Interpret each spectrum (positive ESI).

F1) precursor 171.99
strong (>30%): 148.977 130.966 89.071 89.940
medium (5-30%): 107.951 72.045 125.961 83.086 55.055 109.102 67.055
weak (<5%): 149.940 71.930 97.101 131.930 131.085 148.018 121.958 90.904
Likely inorganic or metal-containing ion. Eluted at 3.6 min.

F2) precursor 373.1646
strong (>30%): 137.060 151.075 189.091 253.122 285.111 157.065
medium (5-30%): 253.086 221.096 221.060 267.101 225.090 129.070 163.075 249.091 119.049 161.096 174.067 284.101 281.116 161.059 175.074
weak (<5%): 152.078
Fragments with one fitting formula: 129.070 C10H9+. No confident formula. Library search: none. Eluted at 3.7 min.

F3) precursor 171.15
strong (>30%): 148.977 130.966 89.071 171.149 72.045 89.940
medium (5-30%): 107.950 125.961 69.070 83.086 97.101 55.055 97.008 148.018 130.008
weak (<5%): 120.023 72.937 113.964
Fragments with one fitting formula: 97.101 C7H13+, 89.071 C3H9N2O+, 83.086 C6H11+, 72.045 C3H6NO+, 69.070 C5H9+, 55.055 C4H7+. No confident formula. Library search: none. Eluted at 3.7 min.

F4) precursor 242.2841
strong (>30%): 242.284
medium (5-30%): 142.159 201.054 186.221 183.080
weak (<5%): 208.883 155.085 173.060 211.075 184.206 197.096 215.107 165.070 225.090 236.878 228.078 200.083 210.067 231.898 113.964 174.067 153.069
Fragments with one fitting formula: 142.159 C9H20N+. No confident formula. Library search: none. Eluted at 3.7 min.

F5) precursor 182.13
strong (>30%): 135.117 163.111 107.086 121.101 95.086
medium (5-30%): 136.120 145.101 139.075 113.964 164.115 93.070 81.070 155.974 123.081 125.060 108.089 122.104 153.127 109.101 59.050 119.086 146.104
Fragments with one fitting formula: 123.081 C8H11O+, 109.101 C8H13+, 107.086 C8H11+, 95.086 C7H11+, 93.070 C7H9+, 81.070 C6H9+, 59.050 C3H7O+. No confident formula. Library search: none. Eluted at 3.7 min.

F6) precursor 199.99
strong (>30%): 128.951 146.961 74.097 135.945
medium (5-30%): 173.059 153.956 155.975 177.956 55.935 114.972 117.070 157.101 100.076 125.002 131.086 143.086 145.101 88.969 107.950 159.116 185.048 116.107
Likely iron adduct ion: FeC4H13O3Cl+. Eluted at 3.8 min.

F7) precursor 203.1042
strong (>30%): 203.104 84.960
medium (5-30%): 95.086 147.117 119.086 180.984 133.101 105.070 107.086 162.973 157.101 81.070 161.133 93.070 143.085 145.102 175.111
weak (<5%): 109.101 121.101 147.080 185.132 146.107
Fragments with one fitting formula: 147.117 C11H15+, 119.086 C9H11+, 109.101 C8H13+, 107.086 C8H11+, 105.070 C8H9+, 95.086 C7H11+, 93.070 C7H9+, 81.070 C6H9+. No confident formula. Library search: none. Eluted at 3.7 min.

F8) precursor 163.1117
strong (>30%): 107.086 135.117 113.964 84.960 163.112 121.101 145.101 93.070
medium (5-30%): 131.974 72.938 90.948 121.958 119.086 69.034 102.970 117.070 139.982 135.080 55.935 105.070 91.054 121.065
Fragments with one fitting formula: 145.101 C11H13+, 119.086 C9H11+, 117.070 C9H9+, 107.086 C8H11+, 105.070 C8H9+, 93.070 C7H9+, 91.054 C7H7+, 69.034 C4H5O+. No confident formula. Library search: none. Eluted at 3.7 min.

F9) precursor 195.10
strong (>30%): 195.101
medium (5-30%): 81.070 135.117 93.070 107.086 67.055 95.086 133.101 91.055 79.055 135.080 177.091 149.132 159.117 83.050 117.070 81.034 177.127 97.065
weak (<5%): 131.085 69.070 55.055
Fragments with one fitting formula: 131.085 C10H11+, 117.070 C9H9+, 107.086 C8H11+, 97.065 C6H9O+, 95.086 C7H11+, 93.070 C7H9+, 91.055 C7H7+, 83.050 C5H7O+, 81.070 C6H9+, 81.034 C5H5O+, 69.070 C5H9+, 67.055 C5H7+, 55.055 C4H7+. Commonly read as 91.055 (benzyl or tropylium), though other structures fit. No confident formula. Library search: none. Eluted at 3.6 min.

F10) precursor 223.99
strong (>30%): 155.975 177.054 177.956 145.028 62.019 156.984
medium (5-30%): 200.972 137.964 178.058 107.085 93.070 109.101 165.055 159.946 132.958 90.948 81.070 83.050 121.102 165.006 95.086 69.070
Likely inorganic or metal-containing ion. Eluted at 3.7 min.

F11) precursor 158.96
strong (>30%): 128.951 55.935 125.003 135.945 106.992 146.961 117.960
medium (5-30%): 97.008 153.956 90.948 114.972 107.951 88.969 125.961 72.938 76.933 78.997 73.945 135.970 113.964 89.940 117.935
Likely inorganic or metal-containing ion. Eluted at 3.7 min.

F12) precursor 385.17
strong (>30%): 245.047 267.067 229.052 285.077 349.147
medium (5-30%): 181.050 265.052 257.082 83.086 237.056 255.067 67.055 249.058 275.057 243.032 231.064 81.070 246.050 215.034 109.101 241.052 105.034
Fragments with one fitting formula: 109.101 C8H13+, 83.086 C6H11+, 81.070 C6H9+, 67.055 C5H7+. No confident formula. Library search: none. Eluted at 3.6 min.

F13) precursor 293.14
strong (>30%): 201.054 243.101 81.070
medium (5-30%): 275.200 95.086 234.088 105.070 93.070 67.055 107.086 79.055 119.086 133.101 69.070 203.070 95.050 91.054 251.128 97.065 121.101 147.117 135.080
Fragments with one fitting formula: 147.117 C11H15+, 119.086 C9H11+, 107.086 C8H11+, 105.070 C8H9+, 97.065 C6H9O+, 95.086 C7H11+, 95.050 C6H7O+, 93.070 C7H9+, 91.054 C7H7+, 81.070 C6H9+, 79.055 C6H7+, 69.070 C5H9+, 67.055 C5H7+. No confident formula. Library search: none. Eluted at 3.7 min.

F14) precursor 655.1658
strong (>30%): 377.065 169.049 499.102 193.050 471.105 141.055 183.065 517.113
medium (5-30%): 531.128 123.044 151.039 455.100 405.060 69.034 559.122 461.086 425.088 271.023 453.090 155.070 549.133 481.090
Fragments with one fitting formula: 123.044 C7H7O2+, 69.034 C4H5O+. No confident formula. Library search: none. Eluted at 3.8 min.

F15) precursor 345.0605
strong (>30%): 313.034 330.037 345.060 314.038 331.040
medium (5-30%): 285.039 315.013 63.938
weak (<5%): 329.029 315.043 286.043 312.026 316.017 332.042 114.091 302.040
No confident formula. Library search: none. Eluted at 3.6 min.

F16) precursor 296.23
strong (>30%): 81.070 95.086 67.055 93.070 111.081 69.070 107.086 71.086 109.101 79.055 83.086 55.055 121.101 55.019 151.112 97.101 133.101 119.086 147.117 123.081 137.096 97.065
A weak lead: FA 18:3;O, C18H30O3, [M+H]+. The selected precursor is its M+1 isotope peak. Eluted at 3.6 min.

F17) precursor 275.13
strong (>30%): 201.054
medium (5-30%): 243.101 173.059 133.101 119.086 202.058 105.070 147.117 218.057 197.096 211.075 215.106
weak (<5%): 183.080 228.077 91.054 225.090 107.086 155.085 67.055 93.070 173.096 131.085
Likely calcium adduct ion: CaC13H24O2Na+. Eluted at 3.8 min.

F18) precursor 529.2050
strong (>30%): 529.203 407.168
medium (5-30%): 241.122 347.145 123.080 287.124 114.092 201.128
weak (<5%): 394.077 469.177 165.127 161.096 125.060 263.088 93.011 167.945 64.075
Fragments with one fitting formula: 125.060 C7H9O2+, 114.092 C6H12NO+. No confident formula. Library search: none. Eluted at 3.7 min.

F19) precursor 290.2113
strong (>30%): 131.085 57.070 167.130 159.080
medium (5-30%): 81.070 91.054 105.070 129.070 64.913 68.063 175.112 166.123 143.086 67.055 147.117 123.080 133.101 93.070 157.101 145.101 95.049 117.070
Fragments with one fitting formula: 147.117 C11H15+, 145.101 C11H13+, 143.086 C11H11+, 131.085 C10H11+, 129.070 C10H9+, 117.070 C9H9+, 105.070 C8H9+, 95.049 C6H7O+, 93.070 C7H9+, 91.054 C7H7+, 81.070 C6H9+, 67.055 C5H7+, 57.070 C4H9+. Commonly read as 91.054 (benzyl or tropylium), though other structures fit. No confident formula. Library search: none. Eluted at 3.5 min.

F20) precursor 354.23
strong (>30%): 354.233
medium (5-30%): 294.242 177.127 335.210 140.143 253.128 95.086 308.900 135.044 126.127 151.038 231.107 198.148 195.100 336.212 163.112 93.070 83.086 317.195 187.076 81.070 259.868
Fragments with one fitting formula: 140.143 C9H18N+, 126.127 C8H16N+, 95.086 C7H11+, 93.070 C7H9+, 83.086 C6H11+, 81.070 C6H9+. No confident formula. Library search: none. Eluted at 3.6 min.

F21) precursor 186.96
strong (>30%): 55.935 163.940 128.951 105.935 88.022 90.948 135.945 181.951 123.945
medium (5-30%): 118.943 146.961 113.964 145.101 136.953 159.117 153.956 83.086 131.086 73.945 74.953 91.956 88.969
Likely inorganic or metal-containing ion. Eluted at 3.6 min.

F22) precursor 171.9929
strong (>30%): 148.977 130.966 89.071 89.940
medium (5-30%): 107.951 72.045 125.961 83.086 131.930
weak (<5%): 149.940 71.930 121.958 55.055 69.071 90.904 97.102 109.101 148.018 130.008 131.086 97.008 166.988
Likely inorganic or metal-containing ion. Eluted at 3.7 min.

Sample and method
Species: Euphorbiaceae
Acquired on: Q-Exactive Plus
Preparation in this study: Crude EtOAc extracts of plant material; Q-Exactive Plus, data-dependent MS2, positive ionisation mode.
Setting: New Caledonia
Material: plant crude extract
Extract: ethyl acetate
Method: Q-Exactive Plus, ddMS2, positive mode
Project: New Caledonian Euphorbiaceae part1
